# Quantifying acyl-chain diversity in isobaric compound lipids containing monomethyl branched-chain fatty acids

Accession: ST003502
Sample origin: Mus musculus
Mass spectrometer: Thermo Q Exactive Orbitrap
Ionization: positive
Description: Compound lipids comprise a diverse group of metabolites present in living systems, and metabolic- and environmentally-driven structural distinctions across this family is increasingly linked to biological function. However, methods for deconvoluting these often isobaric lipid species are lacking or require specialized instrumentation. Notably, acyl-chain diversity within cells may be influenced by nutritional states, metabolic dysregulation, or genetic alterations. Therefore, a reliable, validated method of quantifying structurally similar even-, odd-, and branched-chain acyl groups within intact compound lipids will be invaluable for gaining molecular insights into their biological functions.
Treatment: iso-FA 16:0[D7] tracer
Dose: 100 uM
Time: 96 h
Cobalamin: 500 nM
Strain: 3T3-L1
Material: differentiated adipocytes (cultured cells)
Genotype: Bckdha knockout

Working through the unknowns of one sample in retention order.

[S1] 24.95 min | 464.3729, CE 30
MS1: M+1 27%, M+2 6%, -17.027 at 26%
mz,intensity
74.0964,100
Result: Ion formula probably C28H50NO4+. (p = 0.78).
Assigned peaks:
  74.0964: C4H12N+

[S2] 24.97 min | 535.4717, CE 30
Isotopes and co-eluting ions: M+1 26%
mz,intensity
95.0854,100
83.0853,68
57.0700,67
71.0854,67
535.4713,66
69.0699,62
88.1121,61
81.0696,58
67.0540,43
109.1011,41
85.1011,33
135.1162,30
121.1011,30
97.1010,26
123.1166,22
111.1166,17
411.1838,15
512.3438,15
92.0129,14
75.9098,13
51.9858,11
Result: Ion C34H63O4+, likely [M+H-H2O]+ of C34H64O5; structure open. Likely class: Glycerolipids. (p = 0.78).
Assigned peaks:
  57.0700: C4H9+
  67.0540: C5H7+
  69.0699: C5H9+
  71.0854: C5H11+
  81.0696: C6H9+
  83.0853: C6H11+
  85.1011: C6H13+
  95.0854: C7H11+
  97.1010: C7H13+
  109.1011: C8H13+
  111.1166: C8H15+
  121.1011: C9H13+
  123.1166: C9H15+
  135.1162: C10H15+
  535.4713: C34H63O4+ (precursor)

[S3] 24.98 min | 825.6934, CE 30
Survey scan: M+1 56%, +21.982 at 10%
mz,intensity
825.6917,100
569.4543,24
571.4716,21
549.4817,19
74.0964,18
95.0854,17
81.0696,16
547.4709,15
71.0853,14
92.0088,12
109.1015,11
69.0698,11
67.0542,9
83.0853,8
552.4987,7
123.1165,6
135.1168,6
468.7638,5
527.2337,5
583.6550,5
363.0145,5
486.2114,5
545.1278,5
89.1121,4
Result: Ion C51H94NaO6+, likely [M+Na]+ of C51H94O6; structure open. Likely class: Glycerolipids. (p = 0.90).
Assigned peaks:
  67.0542: C5H7+
  69.0698: C5H9+
  71.0853: C5H11+
  81.0696: C6H9+
  83.0853: C6H11+
  95.0854: C7H11+
  109.1015: C8H13+
  123.1165: C9H15+
  135.1168: C10H15+
  547.4709: C35H63O4+
  569.4543: C35H62NaO4+
  571.4716: C37H63O4+
  825.6917: C51H94NaO6+ (precursor)

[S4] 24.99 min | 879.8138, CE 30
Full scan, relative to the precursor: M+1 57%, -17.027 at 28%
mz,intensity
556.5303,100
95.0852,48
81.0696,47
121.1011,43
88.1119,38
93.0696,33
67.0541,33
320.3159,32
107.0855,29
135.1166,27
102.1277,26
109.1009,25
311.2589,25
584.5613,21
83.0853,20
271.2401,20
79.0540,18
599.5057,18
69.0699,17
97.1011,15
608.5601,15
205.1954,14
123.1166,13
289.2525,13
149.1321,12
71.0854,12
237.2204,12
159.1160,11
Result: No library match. Formula: undetermined. Small ions: 159.1160 C12H15+, 149.1321 C11H17+, 135.1166 C10H15+, 123.1166 C9H15+, 121.1011 C9H13+, 109.1009 C8H13+, 107.0855 C8H11+, 102.1277 C6H16N+, 97.1011 C7H13+, 95.0852 C7H11+, 93.0696 C7H9+, 88.1119 C5H14N+, 83.0853 C6H11+, 81.0696 C6H9+, 79.0540 C6H7+, 71.0854 C5H11+, 69.0699 C5H9+, 67.0541 C5H7+.

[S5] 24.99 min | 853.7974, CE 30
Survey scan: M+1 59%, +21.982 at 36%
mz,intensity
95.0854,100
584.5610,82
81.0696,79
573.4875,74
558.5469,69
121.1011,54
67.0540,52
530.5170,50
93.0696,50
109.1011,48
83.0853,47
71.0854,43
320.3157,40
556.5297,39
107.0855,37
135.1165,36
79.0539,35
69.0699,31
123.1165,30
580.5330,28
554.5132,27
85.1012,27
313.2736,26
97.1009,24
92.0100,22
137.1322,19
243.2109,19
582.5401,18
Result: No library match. Formula: undetermined. Small ions: 137.1322 C10H17+, 135.1165 C10H15+, 123.1165 C9H15+, 121.1011 C9H13+, 109.1011 C8H13+, 107.0855 C8H11+, 97.1009 C7H13+, 95.0854 C7H11+, 93.0696 C7H9+, 85.1012 C6H13+, 83.0853 C6H11+, 81.0696 C6H9+, 79.0539 C6H7+, 71.0854 C5H11+, 69.0699 C5H9+, 67.0540 C5H7+.

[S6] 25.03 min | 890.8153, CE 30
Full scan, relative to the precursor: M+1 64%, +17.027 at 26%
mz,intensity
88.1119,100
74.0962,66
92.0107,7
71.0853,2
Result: Ion formula probably C56H108NO6+. (p = 0.83)

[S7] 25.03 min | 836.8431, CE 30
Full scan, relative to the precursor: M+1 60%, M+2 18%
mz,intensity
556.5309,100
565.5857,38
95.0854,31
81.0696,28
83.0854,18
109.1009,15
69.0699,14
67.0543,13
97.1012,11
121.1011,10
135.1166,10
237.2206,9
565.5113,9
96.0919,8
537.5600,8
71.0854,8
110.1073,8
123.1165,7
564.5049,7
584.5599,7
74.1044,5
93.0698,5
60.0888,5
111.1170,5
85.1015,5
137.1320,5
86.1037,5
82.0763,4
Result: Ion formula probably C54H110NO4+. Likely class: Glycerolipids. (p = 0.84).
Assigned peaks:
  67.0543: C5H7+
  69.0699: C5H9+
  71.0854: C5H11+
  81.0696: C6H9+
  83.0854: C6H11+
  85.1015: C6H13+
  93.0698: C7H9+
  95.0854: C7H11+
  97.1012: C7H13+
  109.1009: C8H13+
  111.1170: C8H15+
  121.1011: C9H13+
  123.1165: C9H15+
  135.1166: C10H15+
  137.1320: C10H17+
  237.2206: C16H29O+
  537.5600: C36H73O2+
  556.5309: C34H70NO4+
  584.5599: C36H74NO4+

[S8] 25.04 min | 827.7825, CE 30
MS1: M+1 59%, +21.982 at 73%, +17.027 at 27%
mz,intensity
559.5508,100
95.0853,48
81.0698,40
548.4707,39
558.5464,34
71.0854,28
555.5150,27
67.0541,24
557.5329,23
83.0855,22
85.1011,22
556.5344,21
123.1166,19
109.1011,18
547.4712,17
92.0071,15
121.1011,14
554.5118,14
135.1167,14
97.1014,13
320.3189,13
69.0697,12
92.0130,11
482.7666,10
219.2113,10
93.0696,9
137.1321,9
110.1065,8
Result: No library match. Formula: undetermined. Small ions: 137.1321 C10H17+, 135.1167 C10H15+, 123.1166 C9H15+, 121.1011 C9H13+, 109.1011 C8H13+, 97.1014 C7H13+, 95.0853 C7H11+, 93.0696 C7H9+, 85.1011 C6H13+, 83.0855 C6H11+, 81.0698 C6H9+, 71.0854 C5H11+, 69.0697 C5H9+, 67.0541 C5H7+.
